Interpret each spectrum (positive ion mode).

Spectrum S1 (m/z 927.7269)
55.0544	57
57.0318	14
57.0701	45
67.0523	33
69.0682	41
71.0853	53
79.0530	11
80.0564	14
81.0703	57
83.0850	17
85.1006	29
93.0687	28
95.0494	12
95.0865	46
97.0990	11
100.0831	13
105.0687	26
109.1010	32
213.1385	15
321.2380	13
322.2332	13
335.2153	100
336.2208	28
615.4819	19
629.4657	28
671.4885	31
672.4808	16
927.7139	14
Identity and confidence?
Best ion formula, uncertain: C55H100NaO9+. It comes off at 3.4 min.
Assigned peaks: 927.7139: C55H100NaO9+ precursor; 671.4885: C39H68NaO7+; 629.4657: C35H65O9+; 335.2153: C18H32NaO4+; 321.2380: C18H34NaO3+; 109.1010: C8H13+; 95.0865: C7H11+; 95.0494: C6H7O+; 85.1006: C6H13+; 83.0850: C6H11+; 81.0703: C6H9+; 71.0853: C5H11+; 69.0682: C5H9+; 57.0701: C4H9+; 57.0318: C3H5O+; 55.0544: C4H7+

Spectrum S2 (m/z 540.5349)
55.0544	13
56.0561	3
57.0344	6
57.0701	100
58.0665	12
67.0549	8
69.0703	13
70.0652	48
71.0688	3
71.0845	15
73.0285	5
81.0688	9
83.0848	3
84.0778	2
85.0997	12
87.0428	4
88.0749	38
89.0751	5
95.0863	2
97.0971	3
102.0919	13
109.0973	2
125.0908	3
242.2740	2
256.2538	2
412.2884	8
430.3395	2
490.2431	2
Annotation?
Tentative formulas, best first: C34H70NO3+ (85% of fragment height). The first would be C34H69NO3 as [M+H]+. If C34H70NO3+: peaks explained: 102.0919 C5H12NO+, 88.0749 C4H10NO+, 87.0428 C4H7O2+, 85.0997 C6H13+, 81.0688 C6H9+, 73.0285 C3H5O2+, 71.0845 C5H11+, 70.0652 C4H8N+, 69.0703 C5H9+, 67.0549 C5H7+, 58.0665 C3H8N+, 57.0701 C4H9+, 57.0344 C3H5O+, 55.0544 C4H7+. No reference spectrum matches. It comes off at 3.4 min.

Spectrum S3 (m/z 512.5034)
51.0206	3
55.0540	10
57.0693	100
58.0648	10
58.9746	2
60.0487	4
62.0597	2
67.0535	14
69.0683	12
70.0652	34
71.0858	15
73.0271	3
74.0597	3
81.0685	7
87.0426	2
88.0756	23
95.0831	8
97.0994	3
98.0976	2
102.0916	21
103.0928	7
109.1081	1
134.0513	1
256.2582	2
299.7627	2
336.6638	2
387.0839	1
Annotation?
Tentative formulas, best first: C32H66NO3+ (83% of fragment height). If C32H66NO3+: assigned ions: 102.0916 C5H12NO+, 88.0756 C4H10NO+, 81.0685 C6H9+, 71.0858 C5H11+, 70.0652 C4H8N+, 69.0683 C5H9+, 67.0535 C5H7+, 58.0648 C3H8N+, 57.0693 C4H9+, 55.0540 C4H7+. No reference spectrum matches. It comes off at 3.4 min.

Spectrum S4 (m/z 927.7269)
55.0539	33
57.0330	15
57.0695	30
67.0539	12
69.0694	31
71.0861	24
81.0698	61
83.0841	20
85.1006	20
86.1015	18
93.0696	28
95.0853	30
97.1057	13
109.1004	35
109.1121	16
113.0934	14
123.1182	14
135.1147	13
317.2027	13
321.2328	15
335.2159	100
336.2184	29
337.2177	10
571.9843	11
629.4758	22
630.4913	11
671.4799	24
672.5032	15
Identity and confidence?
Best ion formula, uncertain: C55H100NaO9+. It comes off at 3.4 min.
Assigned peaks: 671.4799: C39H68NaO7+; 335.2159: C18H32NaO4+; 109.1004: C8H13+; 95.0853: C7H11+; 93.0696: C7H9+; 85.1006: C6H13+; 83.0841: C6H11+; 81.0698: C6H9+; 71.0861: C5H11+; 69.0694: C5H9+; 67.0539: C5H7+; 57.0695: C4H9+; 57.0330: C3H5O+; 55.0539: C4H7+

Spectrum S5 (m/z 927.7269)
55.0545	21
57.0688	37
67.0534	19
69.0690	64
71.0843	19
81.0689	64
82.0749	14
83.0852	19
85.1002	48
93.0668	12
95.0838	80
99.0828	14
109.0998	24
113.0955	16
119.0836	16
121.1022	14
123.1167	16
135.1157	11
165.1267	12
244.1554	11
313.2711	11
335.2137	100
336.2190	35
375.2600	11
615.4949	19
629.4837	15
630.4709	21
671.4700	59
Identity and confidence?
Best ion formula, uncertain: C55H100NaO9+. It comes off at 3.4 min.
Assigned peaks: 313.2711: C19H37O3+; 165.1267: C11H17O+; 135.1157: C10H15+; 123.1167: C9H15+; 121.1022: C9H13+; 113.0955: C7H13O+; 85.1002: C6H13+; 83.0852: C6H11+; 81.0689: C6H9+; 71.0843: C5H11+; 69.0690: C5H9+; 67.0534: C5H7+; 57.0688: C4H9+; 55.0545: C4H7+

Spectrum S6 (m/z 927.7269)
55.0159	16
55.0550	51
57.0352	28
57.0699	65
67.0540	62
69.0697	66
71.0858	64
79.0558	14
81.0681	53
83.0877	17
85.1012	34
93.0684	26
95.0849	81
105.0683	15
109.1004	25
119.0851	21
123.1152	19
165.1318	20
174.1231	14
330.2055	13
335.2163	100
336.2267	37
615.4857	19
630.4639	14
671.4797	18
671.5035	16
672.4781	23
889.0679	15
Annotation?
Best ion formula, uncertain: C55H100NaO9+. It comes off at 3.4 min.
Assigned peaks: 671.4797: C39H68NaO7+; 615.4857: C35H67O8+; 335.2163: C18H32NaO4+; 119.0851: C9H11+; 109.1004: C8H13+; 95.0849: C7H11+; 85.1012: C6H13+; 71.0858: C5H11+; 69.0697: C5H9+; 67.0540: C5H7+; 57.0699: C4H9+; 55.0550: C4H7+; 55.0159: CH4NaO+

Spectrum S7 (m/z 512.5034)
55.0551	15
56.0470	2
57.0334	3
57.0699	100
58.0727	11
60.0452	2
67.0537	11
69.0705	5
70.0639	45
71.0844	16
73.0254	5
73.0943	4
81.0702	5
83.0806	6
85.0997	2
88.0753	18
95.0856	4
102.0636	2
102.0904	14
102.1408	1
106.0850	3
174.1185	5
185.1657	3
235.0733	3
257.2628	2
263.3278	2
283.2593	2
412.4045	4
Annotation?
Tentative formulas, best first: C32H66NO3+ (78% of fragment height). If C32H66NO3+: fragments: 102.0904 C5H12NO+, 88.0753 C4H10NO+, 81.0702 C6H9+, 71.0844 C5H11+, 70.0639 C4H8N+, 69.0705 C5H9+, 67.0537 C5H7+, 57.0699 C4H9+, 55.0551 C4H7+. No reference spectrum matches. It comes off at 3.4 min.

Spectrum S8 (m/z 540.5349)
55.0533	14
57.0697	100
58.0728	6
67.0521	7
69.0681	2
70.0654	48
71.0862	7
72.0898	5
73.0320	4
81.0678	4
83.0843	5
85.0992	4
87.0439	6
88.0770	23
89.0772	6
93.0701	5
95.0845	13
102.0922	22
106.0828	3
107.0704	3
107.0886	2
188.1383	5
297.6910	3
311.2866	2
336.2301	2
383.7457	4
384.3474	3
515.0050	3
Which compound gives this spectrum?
Tentative formulas, best first: C34H70NO3+ (70% of fragment height). The first would be C34H69NO3 as [M+H]+. If C34H70NO3+: main product ions: 102.0922 C5H12NO+, 95.0845 C7H11+, 93.0701 C7H9+, 88.0770 C4H10NO+, 87.0439 C4H7O2+, 83.0843 C6H11+, 71.0862 C5H11+, 70.0654 C4H8N+, 57.0697 C4H9+, 55.0533 C4H7+. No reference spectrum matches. It comes off at 3.4 min.

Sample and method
Organism: Antarctic bacteria
MS platform: Agilent QTOF
Medium: ISP4
Title: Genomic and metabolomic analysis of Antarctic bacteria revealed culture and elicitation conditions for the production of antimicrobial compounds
